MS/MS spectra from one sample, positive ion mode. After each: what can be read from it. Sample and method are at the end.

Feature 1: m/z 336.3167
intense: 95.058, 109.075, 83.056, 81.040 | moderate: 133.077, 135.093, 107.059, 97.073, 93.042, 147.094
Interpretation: No formula scored well. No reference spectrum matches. Observed at 6.2 min.

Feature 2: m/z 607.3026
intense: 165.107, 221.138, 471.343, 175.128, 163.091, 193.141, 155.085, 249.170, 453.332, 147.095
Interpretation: No formula scored well. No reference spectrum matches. Observed at 6.2 min.

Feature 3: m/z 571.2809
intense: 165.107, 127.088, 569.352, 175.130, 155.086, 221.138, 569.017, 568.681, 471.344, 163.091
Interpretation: Small ions: 155.086 C12H11+. No formula scored well. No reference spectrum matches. Observed at 6.2 min.

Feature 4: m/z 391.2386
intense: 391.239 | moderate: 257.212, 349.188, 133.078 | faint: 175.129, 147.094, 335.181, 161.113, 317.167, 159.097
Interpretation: Precursor loses C3H6 to 349.188. No formula scored well. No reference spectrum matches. Observed at 6.3 min.

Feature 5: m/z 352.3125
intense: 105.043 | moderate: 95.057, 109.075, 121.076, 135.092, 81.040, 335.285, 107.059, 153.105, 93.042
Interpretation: Precursor loses NH3 to 335.285. No formula scored well. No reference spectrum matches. Observed at 6.4 min.

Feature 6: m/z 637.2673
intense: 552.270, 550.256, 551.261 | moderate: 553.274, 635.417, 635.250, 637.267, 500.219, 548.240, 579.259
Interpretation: Precursor loses C3H2O3 to 551.261. Ranked ion formulas (unconfirmed): C35H41O11+ (91% of fragment height). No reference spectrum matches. Observed at 7.0 min.

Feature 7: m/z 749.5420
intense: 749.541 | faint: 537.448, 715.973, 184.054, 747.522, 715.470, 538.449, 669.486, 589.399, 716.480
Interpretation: Best ion formula, uncertain: C40H78O10P+. This scan alone may not settle the call. Observed at 7.4 min.

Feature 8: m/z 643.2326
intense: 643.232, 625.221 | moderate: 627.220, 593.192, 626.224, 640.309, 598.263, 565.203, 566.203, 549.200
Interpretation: Precursor loses H2O to 625.221. No formula scored well. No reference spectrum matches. Observed at 7.6 min.

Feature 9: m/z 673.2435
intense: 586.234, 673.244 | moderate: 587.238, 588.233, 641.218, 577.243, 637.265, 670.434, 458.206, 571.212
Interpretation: Precursor loses CH4O to 641.218, HCl to 637.265. No formula scored well. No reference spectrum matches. Observed at 7.7 min.

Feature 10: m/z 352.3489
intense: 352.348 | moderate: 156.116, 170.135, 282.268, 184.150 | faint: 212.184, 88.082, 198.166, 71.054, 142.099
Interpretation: No formula scored well. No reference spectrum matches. Observed at 7.9 min.

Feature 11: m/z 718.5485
intense: 524.501 [C33H66NO3+ loss of C6H10O7] | moderate: 525.506, 542.511 [C33H68NO4+ loss of C6H8O6], 256.251, 238.239, 286.264, 543.516 | faint: 526.509, 549.351, 716.455
Interpretation: Best ion formula, uncertain: C39H76NO10+. (p = 0.78). Observed at 8.1 min.
Possible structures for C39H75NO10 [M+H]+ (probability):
CCCCCCCCCCCCCCCC(O)C(COC1OC(C(=O)O)C(O)C(O)C1O)NC(=O)C(O)CCCCCCCCCCCCC, p=0.20
something else, p=0.80

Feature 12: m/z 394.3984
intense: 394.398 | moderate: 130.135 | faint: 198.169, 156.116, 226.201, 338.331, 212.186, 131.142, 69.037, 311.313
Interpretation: Small ions: 131.142 C8H19O+, 130.135 C6H16N3+. No formula scored well. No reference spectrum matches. Observed at 9.1 min.

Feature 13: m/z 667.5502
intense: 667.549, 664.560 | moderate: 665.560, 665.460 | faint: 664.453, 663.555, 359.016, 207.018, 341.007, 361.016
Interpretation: Reads as inorganic or metal-containing ion. (p = 0.80). Observed at 10.6 min.

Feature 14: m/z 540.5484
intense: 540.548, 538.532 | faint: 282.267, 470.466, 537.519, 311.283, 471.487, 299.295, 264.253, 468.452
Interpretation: Ranked ion formulas (unconfirmed): C38H70N+ (35% of fragment height). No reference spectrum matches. Observed at 11.9 min.

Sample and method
Sample origin: Cyanobacteria
Instrument: maXis
Study design: Cyanobacteria crude extracts and solid-phase extraction (SPE) fractions were analysed by LC-MS/MS for molecular networking. The runs include extracts, fractions, pooled QC and methanol blanks, with no designed comparison between conditions.
Method: C18 reversed phase, ESI, maXis Q-TOF
Study: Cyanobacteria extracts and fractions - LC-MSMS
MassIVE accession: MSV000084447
